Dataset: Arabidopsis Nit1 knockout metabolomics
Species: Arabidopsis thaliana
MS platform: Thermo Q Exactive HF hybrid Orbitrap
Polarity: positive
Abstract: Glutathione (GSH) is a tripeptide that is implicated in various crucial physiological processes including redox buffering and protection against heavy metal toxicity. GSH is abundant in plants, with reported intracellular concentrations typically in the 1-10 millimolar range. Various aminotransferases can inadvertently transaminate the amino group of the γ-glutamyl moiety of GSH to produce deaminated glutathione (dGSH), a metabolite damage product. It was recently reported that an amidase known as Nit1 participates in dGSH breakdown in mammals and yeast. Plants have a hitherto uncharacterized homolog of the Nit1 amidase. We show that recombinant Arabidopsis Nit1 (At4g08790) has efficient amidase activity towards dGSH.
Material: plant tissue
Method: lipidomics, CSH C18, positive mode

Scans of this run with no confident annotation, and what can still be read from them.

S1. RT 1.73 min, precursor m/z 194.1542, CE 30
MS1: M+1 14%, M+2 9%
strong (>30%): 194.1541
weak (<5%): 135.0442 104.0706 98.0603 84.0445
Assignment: Ion formula probably C12H20NO+. The call may need more than this one scan.

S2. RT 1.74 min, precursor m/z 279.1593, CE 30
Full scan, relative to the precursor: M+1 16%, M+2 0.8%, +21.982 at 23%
strong (>30%): 149.0235 [C8H5O3+]
weak (<5%): 205.0862
Assignment: [M+H]+ of C16H22O4; a weak lead is Dibutyl phthalate, CCCCOC(=O)c1ccccc1C(=O)OCCCC or something close to it.
Candidates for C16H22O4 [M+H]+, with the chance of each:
Dibutyl phthalate, CCCCOC(=O)c1ccccc1C(=O)OCCCC 47%
Diisobutyl phthalate, CC(C)COC(=O)c1ccccc1C(=O)OCC(C)C 6%
Octyl hydrogen phthalate, CCCCCCCCOC(=O)c1ccccc1C(=O)O 4%
Butyl isobutyl phthalate, CCCCOC(=O)c1ccccc1C(=O)OCC(C)C 3%
none of these 40%

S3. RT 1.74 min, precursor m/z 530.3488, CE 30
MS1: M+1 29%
strong (>30%): 133.1013 [C10H13+]
medium (5-30%): 149.0962 [C10H13O+] 171.1016 [C9H15O3+] 189.1124 [C9H17O4+] 153.0909 [C9H13O2+] 85.0650 [C5H9O+] 111.0809 [C7H11O+] 91.0545 [C7H7+]
weak (<5%): 485.2883 127.0757 104.1072 81.0702 83.0493 337.2019 105.0702
Assignment: Likely formula C31H44O6 ([M+NH4]+, ion C31H48NO6+).

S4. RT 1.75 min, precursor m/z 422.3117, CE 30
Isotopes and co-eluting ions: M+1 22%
strong (>30%): 243.1592 81.0701 [C6H9+]
medium (5-30%): 139.1119 [C9H15O+] 187.1329 [C10H19O3+] 123.1168 [C9H15+] 121.1014 93.0701 [C7H9+] 133.1015 [C10H13+] 219.2159 85.0650 [C5H9O+]
weak (<5%): 109.1013 [C8H13+] 71.0492 [C4H7O+] 98.0722 111.1175 [C8H15+] 95.0853 153.8414 223.2209 116.0343
Assignment: Ion formula probably C21H44NO7+. Another ion of the same compound would help confirm this.

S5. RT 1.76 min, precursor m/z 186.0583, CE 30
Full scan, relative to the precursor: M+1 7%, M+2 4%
strong (>30%): 186.0583 [precursor]
medium (5-30%): 106.0653 [C7H8N+ loss of CH4O2S]
weak (<5%): 168.0478 [C8H10NOS+ loss of H2O] 93.0574 [C6H7N+•]
Assignment: Ion formula probably C8H12NO2S+. The call may need more than this one scan.

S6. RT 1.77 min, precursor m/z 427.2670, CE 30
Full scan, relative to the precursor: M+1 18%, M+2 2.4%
strong (>30%): 169.0478 [C6H10NaO4+] 156.0396 283.1519 [C13H24NaO5+]
medium (5-30%): 96.0183 97.0261 [C3H6NaO2+] 254.1485 269.1360 [C12H22NaO5+] 211.0944 [C9H16NaO4+] 183.0633 [C7H12NaO4+] 80.9479 427.2624 [precursor] 239.1257 [C11H20NaO4+] 219.2073 299.1474 [C13H24NaO6+] 188.0310 113.0202 [C3H6NaO3+] 225.1096 [C10H18NaO4+]
Assignment: Likely formula C21H40O7 ([M+Na]+, ion C21H40NaO7+).

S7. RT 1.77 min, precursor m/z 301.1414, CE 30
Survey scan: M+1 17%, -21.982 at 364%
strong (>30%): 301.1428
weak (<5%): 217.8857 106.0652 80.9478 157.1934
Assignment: Composition C16H22NaO4+; not identified further. Another ion of the same compound would help confirm this.

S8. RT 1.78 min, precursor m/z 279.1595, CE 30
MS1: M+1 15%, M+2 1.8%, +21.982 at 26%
strong (>30%): 149.0236 [C8H5O3+]
weak (<5%): 80.9480
Assignment: [M+H]+ of C16H22O4; a weak lead is Dibutyl phthalate, CCCCOC(=O)c1ccccc1C(=O)OCCCC or something close to it.
Candidates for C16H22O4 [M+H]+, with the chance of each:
Dibutyl phthalate, CCCCOC(=O)c1ccccc1C(=O)OCCCC 41%
Diisobutyl phthalate, CC(C)COC(=O)c1ccccc1C(=O)OCC(C)C 5%
Octyl hydrogen phthalate, CCCCCCCCOC(=O)c1ccccc1C(=O)O 4%
none of these 50%
